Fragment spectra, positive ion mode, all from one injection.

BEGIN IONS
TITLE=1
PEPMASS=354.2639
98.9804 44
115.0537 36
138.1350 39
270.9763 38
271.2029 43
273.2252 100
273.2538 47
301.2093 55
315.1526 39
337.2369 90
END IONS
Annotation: Tentative composition C20H36NO4+. Much of the strong signal is not assigned to this ion. Elutes at 308 s.

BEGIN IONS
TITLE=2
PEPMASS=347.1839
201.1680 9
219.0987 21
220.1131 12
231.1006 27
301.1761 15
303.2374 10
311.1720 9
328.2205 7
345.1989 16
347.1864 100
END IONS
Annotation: Tentative composition C20H27O5+. Elutes at 310 s.

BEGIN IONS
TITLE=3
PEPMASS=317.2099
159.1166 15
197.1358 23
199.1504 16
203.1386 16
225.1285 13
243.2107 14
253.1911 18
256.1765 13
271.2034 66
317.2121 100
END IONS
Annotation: Likely formula C20H28O3 ([M+H]+, ion C20H29O3+). Elutes at 310 s.

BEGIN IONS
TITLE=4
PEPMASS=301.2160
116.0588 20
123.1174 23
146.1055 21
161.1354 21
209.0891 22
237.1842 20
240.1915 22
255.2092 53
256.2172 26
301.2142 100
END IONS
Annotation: Tentative composition C20H29O2+. Elutes at 310 s.

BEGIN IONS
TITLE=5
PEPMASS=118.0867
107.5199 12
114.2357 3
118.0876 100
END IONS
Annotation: Tentative composition C5H12NO2+. A better scan would help confirm this. Elutes at 311 s.

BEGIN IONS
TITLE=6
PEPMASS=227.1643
107.0874 18
117.0656 23
186.9589 16
188.1000 20
195.1357 12 C12H19O2+ (loss of CH4O)
209.1531 100 C13H21O2+ (loss of H2O)
END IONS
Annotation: Tentative composition C13H23O3+. Estimated probability 0.74. Elutes at 314 s.
Candidates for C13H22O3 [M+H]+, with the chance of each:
  CC1(C)C2CCC1(C)C(O)(CCC(=O)O)C2, p=0.14
  CC12CCC(O)C(C)(C)C13CCC(C2)OO3, p=0.04
  3,3-dimethyl-1,5-dioxaspiro[5.7]tridecan-10-one, CC1(C)COC2(CCCC(=O)CCC2)OC1, p=0.03
  not listed, p=0.79

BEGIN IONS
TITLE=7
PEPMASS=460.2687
119.0857 100 C9H11+
120.0899 13
135.0812 22 C9H11O+
136.0827 7
281.1403 25
362.3272 6
415.2134 98 C24H31O6+ (loss of C2H7N)
416.2159 21
417.2140 5
460.2691 62 C26H38NO6+ precursor
END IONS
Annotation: Tentative composition C26H38NO6+. Estimated probability 0.59. Elutes at 314 s.

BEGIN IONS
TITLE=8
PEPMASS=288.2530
106.0870 97 C4H12NO2+ (loss of C12H22O)
107.0869 19 C8H11+ (loss of C8H23NO3)
134.1028 7
166.0596 7
187.1119 12
227.2002 14 C14H27O2+ (loss of C2H7NO)
237.0552 7
254.1955 8
270.2491 8
288.2515 100 C16H34NO3+ precursor
END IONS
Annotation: Likely Lauryl diethanolamide, CCCCCCCCCCCC(=O)N(CCO)CCO or a close isomer (C16H33NO3, [M+H]+). Class: Fatty Acyls. Estimated probability 0.88. Elutes at 315 s.
Candidates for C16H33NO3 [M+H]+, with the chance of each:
  Lauryl diethanolamide, CCCCCCCCCCCC(=O)N(CCO)CCO, p=0.39
  not listed, p=0.61

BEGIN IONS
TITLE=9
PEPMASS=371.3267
119.0909 7
167.1079 27 C10H15O2+
187.1064 8 C8H15N2O3+ (loss of C13H28)
268.2639 100 C17H34NO+ (loss of C4H9NO2)
269.2639 10
291.2677 8 C20H35O+ (loss of CH8N2O2)
307.2247 8
335.2252 17
353.2303 18
371.3245 18 C21H43N2O3+ precursor
END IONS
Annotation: The ion is C21H43N2O3+. A better scan would help confirm this. Estimated probability 0.96. Elutes at 317 s.

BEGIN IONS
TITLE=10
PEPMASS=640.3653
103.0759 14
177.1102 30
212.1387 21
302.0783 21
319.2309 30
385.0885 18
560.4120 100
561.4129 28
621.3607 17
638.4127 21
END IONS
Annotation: Mass differences fit SO3 to 560.4120. Elutes at 318 s.

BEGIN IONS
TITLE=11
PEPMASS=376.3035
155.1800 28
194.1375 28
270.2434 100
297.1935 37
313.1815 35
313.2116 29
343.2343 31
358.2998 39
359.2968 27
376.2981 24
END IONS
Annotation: Tentative composition C20H42NO5+. A better scan would help confirm this. Much of the strong signal is not assigned to this ion. Elutes at 320 s.

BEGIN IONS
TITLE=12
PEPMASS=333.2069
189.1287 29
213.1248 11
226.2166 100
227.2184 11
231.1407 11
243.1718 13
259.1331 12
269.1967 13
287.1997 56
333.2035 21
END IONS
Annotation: The ion is C20H29O4+. A better scan would help confirm this. Elutes at 322 s.

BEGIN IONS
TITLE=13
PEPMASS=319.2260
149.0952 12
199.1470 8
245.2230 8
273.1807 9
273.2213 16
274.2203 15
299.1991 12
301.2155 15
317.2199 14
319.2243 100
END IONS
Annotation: The ion is C20H31O3+. Elutes at 323 s.

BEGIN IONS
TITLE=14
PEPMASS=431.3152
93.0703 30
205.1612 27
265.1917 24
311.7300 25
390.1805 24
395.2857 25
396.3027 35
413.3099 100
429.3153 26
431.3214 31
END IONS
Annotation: Tentative composition C27H43O4+. Much of the strong signal is not assigned to this ion. Elutes at 323 s.

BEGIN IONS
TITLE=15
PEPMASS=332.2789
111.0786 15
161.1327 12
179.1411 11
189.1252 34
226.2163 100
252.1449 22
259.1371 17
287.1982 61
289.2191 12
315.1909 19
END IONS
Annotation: The ion is C18H38NO4+. A better scan would help confirm this. Much of the strong signal is not assigned to this ion. Elutes at 323 s.

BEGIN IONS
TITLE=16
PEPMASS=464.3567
226.2163 100 C14H28NO+
227.2189 15
420.3322 5 C22H46NO6+ (loss of C2H4O)
464.3571 40 C24H50NO7+ precursor
END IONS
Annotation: Likely CCCCCCCCCCCC(=O)NCCOCCOCCOCCOCCOCCO or a close isomer (C24H49NO7, [M+H]+). Class: Carboxylic acids and derivatives. Estimated probability 0.76. Elutes at 326 s.
Candidates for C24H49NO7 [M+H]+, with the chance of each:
  CCCCCCCCCCCC(=O)NCCOCCOCCOCCOCCOCCO, p=0.76
  not listed, p=0.24

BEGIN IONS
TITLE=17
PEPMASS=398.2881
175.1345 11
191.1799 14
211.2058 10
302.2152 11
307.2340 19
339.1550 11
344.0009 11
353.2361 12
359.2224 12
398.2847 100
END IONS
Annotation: The ion is C20H41NNaO5+. This ion alone may not settle the call. Elutes at 326 s.

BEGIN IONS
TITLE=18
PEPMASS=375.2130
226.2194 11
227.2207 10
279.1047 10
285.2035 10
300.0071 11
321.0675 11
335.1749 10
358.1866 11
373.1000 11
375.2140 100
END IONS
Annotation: The ion is C20H32NaO5+. This ion alone may not settle the call. Elutes at 327 s.

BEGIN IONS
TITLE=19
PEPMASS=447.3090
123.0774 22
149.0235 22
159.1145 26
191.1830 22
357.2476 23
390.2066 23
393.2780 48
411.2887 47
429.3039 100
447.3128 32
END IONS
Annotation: Tentative composition C27H43O5+. Elutes at 331 s.

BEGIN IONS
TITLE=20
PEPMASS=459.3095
161.1329 12 C12H17+
187.1490 29 C14H19+
207.1392 12 C13H19O2+
285.1831 22 C19H25O2+ (loss of C9H18O3)
377.2846 19 C27H37O+ (loss of CH6O4)
395.2935 51 C27H39O2+ (loss of CH2O2 + H2O)
397.3024 12
439.2897 12
441.3036 100 C28H41O4+ (loss of H2O)
442.3080 42
END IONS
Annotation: Tentative composition C28H43O5+. Estimated probability 0.87. Elutes at 331 s.

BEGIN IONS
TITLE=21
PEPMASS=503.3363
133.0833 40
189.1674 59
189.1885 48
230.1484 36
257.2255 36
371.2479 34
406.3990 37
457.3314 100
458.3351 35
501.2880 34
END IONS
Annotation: The ion is C30H47O6+. A better scan would help confirm this. Much of the strong signal is not assigned to this ion. Elutes at 331 s.

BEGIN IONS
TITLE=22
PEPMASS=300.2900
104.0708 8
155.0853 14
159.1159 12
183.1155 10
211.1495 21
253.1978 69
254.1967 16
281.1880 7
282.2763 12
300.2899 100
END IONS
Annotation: Tentative composition C18H38NO2+. Elutes at 333 s.

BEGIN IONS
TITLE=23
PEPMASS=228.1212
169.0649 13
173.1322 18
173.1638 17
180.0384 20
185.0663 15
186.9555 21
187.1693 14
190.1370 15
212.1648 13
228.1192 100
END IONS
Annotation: The ion is C9H19NNaO4+. This ion alone may not settle the call. Elutes at 333 s.

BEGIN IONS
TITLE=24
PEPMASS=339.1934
321.1816 96 C20H26NaO2+ (loss of H2O)
322.1881 16
323.1814 8
339.1912 100 C20H28NaO3+ precursor
END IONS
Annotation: Likely formula C20H28O3 ([M+Na]+, ion C20H28NaO3+). A better scan would help confirm this. Estimated probability 0.82. Elutes at 334 s.
Candidates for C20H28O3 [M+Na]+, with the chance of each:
  CC(C)(O)c1ccc2c(c1)CCC1C(C)(C(=O)O)CCCC21C, p=0.16
  CC(C)c1ccc2c(c1)C(O)CC1C(C)(C(=O)O)CCCC21C, p=0.08
  not listed, p=0.76

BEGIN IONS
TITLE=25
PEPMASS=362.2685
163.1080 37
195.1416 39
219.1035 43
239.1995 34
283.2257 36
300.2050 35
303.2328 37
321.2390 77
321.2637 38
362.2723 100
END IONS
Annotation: Tentative composition C22H36NO3+. Much of the strong signal is not assigned to this ion. Elutes at 336 s.

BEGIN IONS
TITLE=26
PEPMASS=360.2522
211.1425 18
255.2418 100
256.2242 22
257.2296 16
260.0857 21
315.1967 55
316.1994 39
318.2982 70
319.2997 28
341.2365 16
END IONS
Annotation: The ion is C22H34NO3+. This ion alone may not settle the call. Much of the strong signal is not assigned to this ion. Elutes at 341 s.

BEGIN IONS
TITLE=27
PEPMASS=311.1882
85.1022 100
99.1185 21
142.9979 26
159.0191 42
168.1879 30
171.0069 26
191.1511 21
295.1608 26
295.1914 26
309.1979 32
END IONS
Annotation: Likely C12-ae1s (tentative), CCCCCCCCCCCCOCCOS(=O)(=O)O or a close isomer (C14H30O5S, [M+H]+). Elutes at 347 s.

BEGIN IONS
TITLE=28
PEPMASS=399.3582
296.2950 100 C19H38NO+ (loss of C4H9NO2)
297.2990 15
399.3579 17 C23H47N2O3+ precursor
END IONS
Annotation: Likely pendecamaine, CCCCCCCCCCCCCCCC(=O)NCCC[N+](C)(C)CC(=O)[O-] or a close isomer (C23H46N2O3, [M+H]+). Class: Carboxylic acids and derivatives. Estimated probability 0.80. Elutes at 348 s.
Candidates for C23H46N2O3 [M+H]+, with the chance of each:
  pendecamaine, CCCCCCCCCCCCCCCC(=O)NCCC[N+](C)(C)CC(=O)[O-], p=0.80
  not listed, p=0.20

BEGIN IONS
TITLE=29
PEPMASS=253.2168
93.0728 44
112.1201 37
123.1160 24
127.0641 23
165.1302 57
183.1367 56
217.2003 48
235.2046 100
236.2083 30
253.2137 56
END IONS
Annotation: Likely formula C16H28O2 ([M+H]+, ion C16H29O2+). Much of the strong signal is not assigned to this ion. Elutes at 350 s.

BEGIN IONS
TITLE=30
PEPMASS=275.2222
95.0898 7
131.1052 5 C7H15O2+ (loss of C8H16O2)
135.1154 5 C10H15+ (loss of C5H16O4)
183.1222 5
183.1747 100 C12H23O+ (loss of C3H8O3)
184.1844 5
201.1813 8
229.9905 5
257.2120 51 C15H29O3+ (loss of H2O)
258.2162 30
END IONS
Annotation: Likely the lipid MG 12:0 (C15H30O4, [M+H]+). Estimated probability 0.89. Elutes at 350 s.

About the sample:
Organism or sample type: Homo sapiens
Instrument: maXis
Preparation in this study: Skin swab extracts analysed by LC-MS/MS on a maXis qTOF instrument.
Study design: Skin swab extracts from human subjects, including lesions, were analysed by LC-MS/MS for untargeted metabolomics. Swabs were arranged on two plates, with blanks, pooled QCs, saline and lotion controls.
Material: skin swab extract
Project: skin swabs
